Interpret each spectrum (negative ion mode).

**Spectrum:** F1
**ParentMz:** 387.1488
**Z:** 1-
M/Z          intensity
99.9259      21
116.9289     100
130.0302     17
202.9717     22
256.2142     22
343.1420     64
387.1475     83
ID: Probably not a sample metabolite as such: iron adduct ion, FeC17H31O6-. Elutes at 13.4 min. CE 40.

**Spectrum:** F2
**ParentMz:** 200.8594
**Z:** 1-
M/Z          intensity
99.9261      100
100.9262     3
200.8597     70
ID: Reads as inorganic or metal-containing ion. This scan alone may not settle the call. Elutes at 13.4 min. CE 40.

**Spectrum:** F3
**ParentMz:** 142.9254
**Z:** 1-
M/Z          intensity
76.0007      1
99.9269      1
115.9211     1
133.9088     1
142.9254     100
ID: Reads as inorganic or metal-containing ion. Elutes at 13.4 min. CE 40.

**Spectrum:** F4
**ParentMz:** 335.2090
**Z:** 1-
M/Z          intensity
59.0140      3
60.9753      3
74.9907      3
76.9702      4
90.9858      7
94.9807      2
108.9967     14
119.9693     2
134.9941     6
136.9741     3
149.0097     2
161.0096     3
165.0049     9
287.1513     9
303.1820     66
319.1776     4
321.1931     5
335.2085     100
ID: Precursor loses CH4O to 303.1820. Candidate ion formulas, none certain: C16H31O7- 0.55. If C16H31O7-: main product ions: 321.1931 C15H29O7-, 319.1776 C15H27O7-, 303.1820 C15H27O6-, 287.1513 C14H23O6-, 165.0049 C4H5O7-, 136.9741 C2HO7-, 134.9941 C3H3O6-, 59.0140 C2H3O2-. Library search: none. Elutes at 13.5 min. CE 40.

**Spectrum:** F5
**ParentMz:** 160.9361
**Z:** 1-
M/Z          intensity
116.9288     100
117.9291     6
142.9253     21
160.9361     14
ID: Reads as inorganic or metal-containing ion. Elutes at 13.5 min. CE 40.

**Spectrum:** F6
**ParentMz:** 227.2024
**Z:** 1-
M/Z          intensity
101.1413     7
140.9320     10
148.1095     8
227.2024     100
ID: Tentative composition C14H27O2-. Elutes at 13.5 min. CE 40.

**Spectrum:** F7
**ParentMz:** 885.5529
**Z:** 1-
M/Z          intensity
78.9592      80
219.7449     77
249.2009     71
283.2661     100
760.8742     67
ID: Tentative composition C47H82O13P-. Elutes at 13.5 min. CE 40.

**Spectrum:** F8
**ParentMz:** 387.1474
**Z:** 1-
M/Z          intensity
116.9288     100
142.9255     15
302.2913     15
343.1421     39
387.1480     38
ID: Probably not a sample metabolite as such: iron adduct ion, FeC17H31O6-. Elutes at 13.5 min. CE 40.

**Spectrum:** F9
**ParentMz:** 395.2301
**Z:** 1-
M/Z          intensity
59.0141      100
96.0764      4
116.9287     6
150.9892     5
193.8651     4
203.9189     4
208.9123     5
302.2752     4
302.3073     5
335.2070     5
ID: Candidate ion formulas, none certain: C18H35O9- 0.72. If C18H35O9-: peaks explained: 150.9892 C3H3O7-, 59.0141 C2H3O2-. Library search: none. Elutes at 13.5 min. CE 40.

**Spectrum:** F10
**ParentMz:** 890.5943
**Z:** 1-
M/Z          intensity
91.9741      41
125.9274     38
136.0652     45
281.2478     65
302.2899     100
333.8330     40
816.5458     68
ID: The ion is C50H85NO10P-. This scan alone may not settle the call. Some main peaks are unassigned, so the spectrum may be mixed. Elutes at 13.5 min. CE 40.

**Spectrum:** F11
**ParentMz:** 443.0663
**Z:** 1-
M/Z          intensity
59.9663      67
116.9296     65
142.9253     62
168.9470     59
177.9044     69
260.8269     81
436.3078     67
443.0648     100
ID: Reads as inorganic or metal-containing ion. Elutes at 13.5 min. CE 40.

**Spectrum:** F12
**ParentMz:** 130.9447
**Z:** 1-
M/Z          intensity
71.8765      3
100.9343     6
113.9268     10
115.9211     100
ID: Reads as inorganic or metal-containing ion. Elutes at 13.5 min. CE 40.

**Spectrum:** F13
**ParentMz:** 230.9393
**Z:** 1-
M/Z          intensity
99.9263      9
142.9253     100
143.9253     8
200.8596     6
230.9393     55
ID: Reads as inorganic or metal-containing ion. Elutes at 13.5 min. CE 40.

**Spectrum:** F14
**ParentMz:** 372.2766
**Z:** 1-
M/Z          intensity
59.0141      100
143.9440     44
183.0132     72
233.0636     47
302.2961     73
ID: Tentative composition C20H38NO5-. Some main peaks are unassigned, so the spectrum may be mixed. Elutes at 13.5 min. CE 40.

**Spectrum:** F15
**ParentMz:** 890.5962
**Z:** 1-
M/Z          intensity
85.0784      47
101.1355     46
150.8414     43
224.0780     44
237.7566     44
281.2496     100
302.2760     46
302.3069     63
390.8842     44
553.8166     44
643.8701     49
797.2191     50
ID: Tentative composition C50H85NO10P-. This scan alone may not settle the call. Some main peaks are unassigned, so the spectrum may be mixed. Elutes at 13.5 min. CE 40.

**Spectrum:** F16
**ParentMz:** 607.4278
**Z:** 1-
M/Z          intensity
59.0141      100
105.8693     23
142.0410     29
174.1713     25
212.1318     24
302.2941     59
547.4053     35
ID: Precursor loses C2H4O2 to 547.4053. No confident formula. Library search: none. Elutes at 13.5 min. CE 40.

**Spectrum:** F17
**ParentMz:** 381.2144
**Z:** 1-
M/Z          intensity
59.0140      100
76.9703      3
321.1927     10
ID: Precursor loses C2H4O2 to 321.1927. Candidate ion formulas, none certain: C17H33O9- 0.78. If C17H33O9-: fragment formulas: 321.1927 C15H29O7-, 59.0140 C2H3O2-. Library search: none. Elutes at 13.5 min. CE 40.

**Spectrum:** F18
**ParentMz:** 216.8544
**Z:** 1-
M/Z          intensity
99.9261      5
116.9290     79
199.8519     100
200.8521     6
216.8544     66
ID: Reads as inorganic or metal-containing ion. Elutes at 13.6 min. CE 40.

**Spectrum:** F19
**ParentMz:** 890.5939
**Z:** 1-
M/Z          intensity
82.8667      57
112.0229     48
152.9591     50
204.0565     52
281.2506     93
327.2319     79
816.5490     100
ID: The ion is C50H85NO10P-. Elutes at 13.6 min. CE 40.

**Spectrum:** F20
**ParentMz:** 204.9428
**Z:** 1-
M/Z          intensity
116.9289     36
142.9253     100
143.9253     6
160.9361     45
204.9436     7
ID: Reads as inorganic or metal-containing ion. Elutes at 13.6 min. CE 40.

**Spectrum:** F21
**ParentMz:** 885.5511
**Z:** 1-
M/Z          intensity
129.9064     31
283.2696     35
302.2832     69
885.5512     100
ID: Likely formula C47H83O13P ([M-H]-, ion C47H82O13P-). This scan alone may not settle the call. Elutes at 13.6 min. CE 40.

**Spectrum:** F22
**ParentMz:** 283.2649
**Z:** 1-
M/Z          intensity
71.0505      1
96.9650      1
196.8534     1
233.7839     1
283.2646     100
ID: The ion is C18H35O2-. This scan alone may not settle the call. Elutes at 13.6 min. CE 40.

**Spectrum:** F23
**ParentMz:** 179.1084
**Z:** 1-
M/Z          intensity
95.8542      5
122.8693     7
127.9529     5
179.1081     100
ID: Tentative composition C11H15O2-. This scan alone may not settle the call. Elutes at 13.6 min. CE 40.

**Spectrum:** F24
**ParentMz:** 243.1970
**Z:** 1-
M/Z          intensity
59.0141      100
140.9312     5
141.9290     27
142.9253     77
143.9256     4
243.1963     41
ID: The ion is C14H27O3-. May be an in-source fragment. Elutes at 13.6 min. CE 40.

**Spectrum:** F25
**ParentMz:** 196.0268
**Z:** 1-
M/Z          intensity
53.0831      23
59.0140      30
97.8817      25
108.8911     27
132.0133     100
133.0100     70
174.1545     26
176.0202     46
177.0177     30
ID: Precursor loses HF to 176.0202. No confident formula. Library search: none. Elutes at 13.6 min. CE 40.

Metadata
Species: Mus musculus
MS platform: Thermo Q Exactive HF hybrid Orbitrap
Strain: C57 (wild-type control for Shank3b)
Genotype: wild type
Material: anterior cingulate cortex
Run details: sample source: Anterior Cingulate Cortex; treatment: WT; chromatography: Reversed phase; Thermo Hypersil GOLD aQ (100 x 2.1mm,1.9um)
Title: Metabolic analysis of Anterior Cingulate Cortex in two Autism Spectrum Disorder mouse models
